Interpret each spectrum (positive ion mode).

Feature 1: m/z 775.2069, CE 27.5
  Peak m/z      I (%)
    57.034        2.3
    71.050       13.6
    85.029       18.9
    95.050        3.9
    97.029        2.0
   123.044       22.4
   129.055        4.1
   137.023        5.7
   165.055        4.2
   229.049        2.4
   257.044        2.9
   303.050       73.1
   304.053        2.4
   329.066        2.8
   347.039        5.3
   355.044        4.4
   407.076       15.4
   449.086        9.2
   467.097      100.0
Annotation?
Assigned ions: 467.097 C24H19O10+, 303.050 C15H11O7+. C36H39O19+; most likely C36H38O19 as [M+H]+. No structure assigned. Estimated probability 0.87.

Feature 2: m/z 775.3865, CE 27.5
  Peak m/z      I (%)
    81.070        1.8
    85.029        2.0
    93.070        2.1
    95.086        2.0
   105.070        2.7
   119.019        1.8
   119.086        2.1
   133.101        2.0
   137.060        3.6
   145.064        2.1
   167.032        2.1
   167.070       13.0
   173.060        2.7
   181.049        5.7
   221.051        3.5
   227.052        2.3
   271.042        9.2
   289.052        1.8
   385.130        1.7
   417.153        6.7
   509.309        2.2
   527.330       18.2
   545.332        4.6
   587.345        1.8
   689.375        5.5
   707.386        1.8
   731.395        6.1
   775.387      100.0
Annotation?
Assigned ions: 689.375 C34H57O14+, 271.042 C9H12NaO8+, 181.049 C9H9O4+, 167.070 C9H11O3+. Ion formula probably C39H60NaO14+. Estimated probability 0.80.

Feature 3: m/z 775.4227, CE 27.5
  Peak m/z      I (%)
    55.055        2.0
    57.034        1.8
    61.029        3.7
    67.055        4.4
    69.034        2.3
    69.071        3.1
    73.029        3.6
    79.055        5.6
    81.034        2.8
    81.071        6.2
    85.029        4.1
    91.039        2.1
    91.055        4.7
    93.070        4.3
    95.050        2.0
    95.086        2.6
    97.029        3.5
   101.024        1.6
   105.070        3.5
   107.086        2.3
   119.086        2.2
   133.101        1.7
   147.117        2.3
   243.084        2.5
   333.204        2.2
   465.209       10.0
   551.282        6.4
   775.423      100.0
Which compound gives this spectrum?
By mass alone: 107.086 C8H11+, 105.070 C8H9+, 97.029 C5H5O2+, 95.086 C7H11+, 93.070 C7H9+, 91.055 C7H7+, 85.029 C4H5O2+, 81.034 C5H5O+. Possible markers: 91.055 (benzyl or tropylium). Formula: undetermined. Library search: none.

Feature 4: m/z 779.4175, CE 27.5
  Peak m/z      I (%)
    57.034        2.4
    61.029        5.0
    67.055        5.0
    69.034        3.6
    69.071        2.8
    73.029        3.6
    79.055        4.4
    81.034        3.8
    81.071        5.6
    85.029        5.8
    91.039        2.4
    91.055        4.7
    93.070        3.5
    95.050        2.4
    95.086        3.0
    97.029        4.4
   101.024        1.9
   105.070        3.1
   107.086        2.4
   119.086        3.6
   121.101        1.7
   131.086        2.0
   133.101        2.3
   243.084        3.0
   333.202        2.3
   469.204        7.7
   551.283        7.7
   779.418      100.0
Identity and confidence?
By mass alone: 119.086 C9H11+, 105.070 C8H9+, 97.029 C5H5O2+, 95.086 C7H11+, 93.070 C7H9+, 91.055 C7H7+, 85.029 C4H5O2+, 81.034 C5H5O+. Possible markers: 91.055 (benzyl or tropylium). Formula: undetermined. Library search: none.

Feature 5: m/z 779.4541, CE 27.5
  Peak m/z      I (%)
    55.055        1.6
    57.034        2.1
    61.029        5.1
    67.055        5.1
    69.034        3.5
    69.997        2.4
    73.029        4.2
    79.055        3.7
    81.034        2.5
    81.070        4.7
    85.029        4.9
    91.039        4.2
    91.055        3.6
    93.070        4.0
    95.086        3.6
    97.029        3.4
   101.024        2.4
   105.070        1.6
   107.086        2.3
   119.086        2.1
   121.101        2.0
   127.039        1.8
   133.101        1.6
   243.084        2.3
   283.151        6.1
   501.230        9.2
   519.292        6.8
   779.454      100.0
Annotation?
Assigned ions: 519.292 C27H44NaO8+, 501.230 C22H38NaO11+, 283.151 C13H24NaO5+. C40H68NaO13+; most likely C40H68O13 as [M+Na]+. No structure assigned. Estimated probability 0.81.

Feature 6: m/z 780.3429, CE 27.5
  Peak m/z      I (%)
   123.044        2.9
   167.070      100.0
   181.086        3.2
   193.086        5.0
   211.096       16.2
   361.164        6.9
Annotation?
Fragment formulas: 361.164 C20H25O6+, 211.096 C11H15O4+, 167.070 C9H11O3+. C38H54NO16+; most likely C38H50O16 as [M+NH4]+. No structure assigned. Estimated probability 0.83.

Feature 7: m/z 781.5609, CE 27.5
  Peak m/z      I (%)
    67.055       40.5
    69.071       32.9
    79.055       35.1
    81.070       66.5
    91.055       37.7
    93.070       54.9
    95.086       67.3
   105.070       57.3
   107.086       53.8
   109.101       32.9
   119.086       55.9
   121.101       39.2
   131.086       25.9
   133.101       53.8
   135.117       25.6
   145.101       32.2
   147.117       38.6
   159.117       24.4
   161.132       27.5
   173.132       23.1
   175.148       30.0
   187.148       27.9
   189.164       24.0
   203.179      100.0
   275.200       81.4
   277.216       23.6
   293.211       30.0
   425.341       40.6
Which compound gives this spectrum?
Assigned ions: 275.200 C18H27O2+, 203.179 C15H23+. Ion formula probably C48H77O8+. Estimated probability 0.80.

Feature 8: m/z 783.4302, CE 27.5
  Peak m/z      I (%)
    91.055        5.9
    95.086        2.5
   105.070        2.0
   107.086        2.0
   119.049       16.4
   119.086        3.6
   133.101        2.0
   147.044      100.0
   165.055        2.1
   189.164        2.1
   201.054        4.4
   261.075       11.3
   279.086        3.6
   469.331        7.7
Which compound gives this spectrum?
Main product ions: 469.331 C30H45O4+, 261.075 C14H13O5+, 147.044 C9H7O2+, 119.049 C8H7O+. C44H63O12+; most likely C44H62O12 as [M+H]+. No structure assigned. Estimated probability 0.78.

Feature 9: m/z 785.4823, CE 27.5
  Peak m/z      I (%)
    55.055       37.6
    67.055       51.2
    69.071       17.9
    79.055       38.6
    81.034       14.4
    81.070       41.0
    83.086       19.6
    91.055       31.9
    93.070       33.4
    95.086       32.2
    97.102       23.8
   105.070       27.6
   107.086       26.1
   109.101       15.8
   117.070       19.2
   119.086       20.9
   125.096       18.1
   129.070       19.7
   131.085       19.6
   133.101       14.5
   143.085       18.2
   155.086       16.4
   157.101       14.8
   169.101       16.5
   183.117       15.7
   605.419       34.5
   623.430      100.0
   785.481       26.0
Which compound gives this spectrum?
Neutral losses: C6H10O5 to 623.430, C6H12O6 to 605.419. By mass alone: 107.086 C8H11+, 105.070 C8H9+, 97.102 C7H13+, 95.086 C7H11+, 93.070 C7H9+, 91.055 C7H7+, 81.070 C6H9+, 79.055 C6H7+. Possible markers: 91.055 (benzyl or tropylium). Formula: undetermined. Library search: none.

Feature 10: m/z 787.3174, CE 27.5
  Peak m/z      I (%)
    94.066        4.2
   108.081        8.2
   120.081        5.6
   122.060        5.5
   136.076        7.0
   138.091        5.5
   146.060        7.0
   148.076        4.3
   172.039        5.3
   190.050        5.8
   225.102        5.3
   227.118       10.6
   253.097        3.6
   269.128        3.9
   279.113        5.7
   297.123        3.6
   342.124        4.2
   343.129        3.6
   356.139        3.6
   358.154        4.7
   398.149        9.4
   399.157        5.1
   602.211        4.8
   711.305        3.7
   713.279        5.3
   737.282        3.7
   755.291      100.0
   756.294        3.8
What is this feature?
Neutral losses: CH4O to 755.291. By mass alone: 138.091 C8H12NO+, 136.076 C8H10NO+, 122.060 C7H8NO+, 120.081 C8H10N+, 108.081 C7H10N+. Formula: undetermined. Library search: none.

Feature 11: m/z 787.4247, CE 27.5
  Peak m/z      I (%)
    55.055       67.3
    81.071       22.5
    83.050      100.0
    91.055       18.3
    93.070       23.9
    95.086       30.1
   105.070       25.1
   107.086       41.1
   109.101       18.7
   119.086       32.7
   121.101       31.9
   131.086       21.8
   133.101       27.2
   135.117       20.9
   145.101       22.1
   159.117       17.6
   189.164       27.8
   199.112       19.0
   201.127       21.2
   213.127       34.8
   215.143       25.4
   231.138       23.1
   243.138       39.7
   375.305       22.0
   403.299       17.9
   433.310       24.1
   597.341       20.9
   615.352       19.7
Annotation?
Assigned ions: 243.138 C16H19O2+, 213.127 C15H17O+, 119.086 C9H11+, 107.086 C8H11+, 83.050 C5H7O+, 55.055 C4H7+. Ion formula probably C43H63O13+. Estimated probability 0.70.

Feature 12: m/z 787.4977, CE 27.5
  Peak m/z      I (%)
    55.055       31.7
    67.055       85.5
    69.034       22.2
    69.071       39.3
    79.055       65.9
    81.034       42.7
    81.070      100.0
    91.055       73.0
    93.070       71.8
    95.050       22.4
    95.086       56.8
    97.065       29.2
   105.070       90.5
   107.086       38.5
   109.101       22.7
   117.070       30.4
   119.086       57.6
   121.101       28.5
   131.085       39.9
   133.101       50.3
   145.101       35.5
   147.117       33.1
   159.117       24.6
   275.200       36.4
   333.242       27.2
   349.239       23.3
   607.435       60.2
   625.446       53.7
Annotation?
Neutral losses: C6H10O5 to 625.446, C6H12O6 to 607.435. By mass alone: 133.101 C10H13+, 119.086 C9H11+, 105.070 C8H9+, 95.086 C7H11+, 93.070 C7H9+, 91.055 C7H7+, 81.070 C6H9+, 79.055 C6H7+. Possible markers: 91.055 (benzyl or tropylium). Formula: undetermined. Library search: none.

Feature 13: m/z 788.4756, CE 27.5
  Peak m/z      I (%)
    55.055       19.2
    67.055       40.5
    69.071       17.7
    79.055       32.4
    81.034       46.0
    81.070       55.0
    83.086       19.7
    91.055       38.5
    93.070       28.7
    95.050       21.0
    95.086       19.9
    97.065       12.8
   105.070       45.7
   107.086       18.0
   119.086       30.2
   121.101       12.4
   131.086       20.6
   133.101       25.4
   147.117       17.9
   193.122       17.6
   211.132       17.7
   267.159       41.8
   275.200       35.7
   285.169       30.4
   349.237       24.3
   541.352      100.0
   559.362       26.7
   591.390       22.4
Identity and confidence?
By mass alone: 133.101 C10H13+, 119.086 C9H11+, 105.070 C8H9+, 93.070 C7H9+, 91.055 C7H7+, 81.070 C6H9+, 81.034 C5H5O+, 79.055 C6H7+. Possible markers: 91.055 (benzyl or tropylium). Formula: undetermined. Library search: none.

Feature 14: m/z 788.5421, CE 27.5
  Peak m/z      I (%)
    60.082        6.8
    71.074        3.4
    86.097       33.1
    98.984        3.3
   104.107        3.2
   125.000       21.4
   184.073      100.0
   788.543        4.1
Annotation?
Assigned ions: 184.073 C5H15NO4P+, 125.000 C2H6O4P+, 86.097 C5H12N+. Probably PS 36:2, C42H78NO10P, as [M+H]+. Estimated probability 0.83.

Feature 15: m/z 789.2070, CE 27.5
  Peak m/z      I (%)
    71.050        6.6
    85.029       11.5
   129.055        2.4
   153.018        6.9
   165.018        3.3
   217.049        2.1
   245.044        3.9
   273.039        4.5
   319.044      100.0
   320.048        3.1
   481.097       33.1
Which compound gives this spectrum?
Main product ions: 481.097 C21H21O13+, 319.044 C15H11O8+. [M+H]+ of C33H40O22; a weak lead is CC1OC(Oc2c(-c3cc(O)c(O)c(O)c3)oc3cc(O)cc(O)c3c2=O)C(OC2OC(CO)C(O)C(OC3OC(CO)C(O)C(O)C3O)C2O)C(O)C1O or something close to it. Class: Flavonoids. Estimated probability 0.53.

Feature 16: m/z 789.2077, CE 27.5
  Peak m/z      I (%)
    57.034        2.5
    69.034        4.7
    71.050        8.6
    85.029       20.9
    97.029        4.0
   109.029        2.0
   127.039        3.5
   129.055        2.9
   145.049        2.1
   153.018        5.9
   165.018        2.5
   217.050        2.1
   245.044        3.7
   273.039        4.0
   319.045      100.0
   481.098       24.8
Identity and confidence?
Main product ions: 481.098 C21H21O13+, 319.045 C15H11O8+, 85.029 C4H5O2+. [M+H]+ of C33H40O22; a weak lead is CC1OC(Oc2c(-c3cc(O)c(O)c(O)c3)oc3cc(O)cc(O)c3c2=O)C(OC2OC(CO)C(O)C(OC3OC(CO)C(O)C(O)C3O)C2O)C(O)C1O or something close to it. Estimated probability 0.53.

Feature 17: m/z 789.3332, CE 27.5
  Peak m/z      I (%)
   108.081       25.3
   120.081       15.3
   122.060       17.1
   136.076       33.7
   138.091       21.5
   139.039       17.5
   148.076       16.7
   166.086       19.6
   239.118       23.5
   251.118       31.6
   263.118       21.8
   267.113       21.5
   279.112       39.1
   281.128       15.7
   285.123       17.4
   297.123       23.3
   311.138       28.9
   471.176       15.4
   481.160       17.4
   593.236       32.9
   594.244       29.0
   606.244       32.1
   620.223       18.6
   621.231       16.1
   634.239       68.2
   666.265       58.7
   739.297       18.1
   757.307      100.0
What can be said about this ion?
Neutral losses: CH4O to 757.307. Fragments: 757.307 C40H45N4O11+, 666.265 C34H40N3O11+, 634.239 C33H36N3O10+, 279.112 C17H15N2O2+. C41H49N4O12+; most likely C41H48N4O12 as [M+H]+. No structure assigned. Estimated probability 0.77.

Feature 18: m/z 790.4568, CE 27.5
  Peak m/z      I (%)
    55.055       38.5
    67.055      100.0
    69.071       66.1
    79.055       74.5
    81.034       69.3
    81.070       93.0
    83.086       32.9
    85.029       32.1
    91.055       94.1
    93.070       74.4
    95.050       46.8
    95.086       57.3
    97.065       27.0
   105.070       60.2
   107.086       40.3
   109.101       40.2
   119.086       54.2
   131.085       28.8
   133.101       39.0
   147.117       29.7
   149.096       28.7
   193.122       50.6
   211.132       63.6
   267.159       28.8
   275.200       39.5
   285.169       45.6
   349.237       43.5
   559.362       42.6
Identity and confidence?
By mass alone: 119.086 C9H11+, 105.070 C8H9+, 95.086 C7H11+, 93.070 C7H9+, 91.055 C7H7+, 81.070 C6H9+, 81.034 C5H5O+, 79.055 C6H7+. Possible markers: 91.055 (benzyl or tropylium). Formula: undetermined. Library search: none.

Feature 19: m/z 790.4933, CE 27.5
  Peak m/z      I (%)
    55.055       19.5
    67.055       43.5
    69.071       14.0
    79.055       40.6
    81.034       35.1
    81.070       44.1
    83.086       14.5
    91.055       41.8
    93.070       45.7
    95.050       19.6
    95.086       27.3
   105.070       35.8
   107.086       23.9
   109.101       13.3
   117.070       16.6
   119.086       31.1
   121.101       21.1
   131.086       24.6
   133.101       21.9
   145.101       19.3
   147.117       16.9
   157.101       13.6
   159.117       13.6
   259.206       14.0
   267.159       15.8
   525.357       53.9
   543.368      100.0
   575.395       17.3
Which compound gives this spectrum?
By mass alone: 119.086 C9H11+, 105.070 C8H9+, 95.086 C7H11+, 93.070 C7H9+, 91.055 C7H7+, 81.070 C6H9+, 81.034 C5H5O+, 79.055 C6H7+. Possible markers: 91.055 (benzyl or tropylium). Formula: undetermined. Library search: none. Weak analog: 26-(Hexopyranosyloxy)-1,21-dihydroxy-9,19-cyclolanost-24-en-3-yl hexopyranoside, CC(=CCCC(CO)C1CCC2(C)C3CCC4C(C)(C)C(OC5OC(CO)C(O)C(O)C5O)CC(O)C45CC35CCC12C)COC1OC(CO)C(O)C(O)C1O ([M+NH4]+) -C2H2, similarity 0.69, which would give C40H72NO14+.
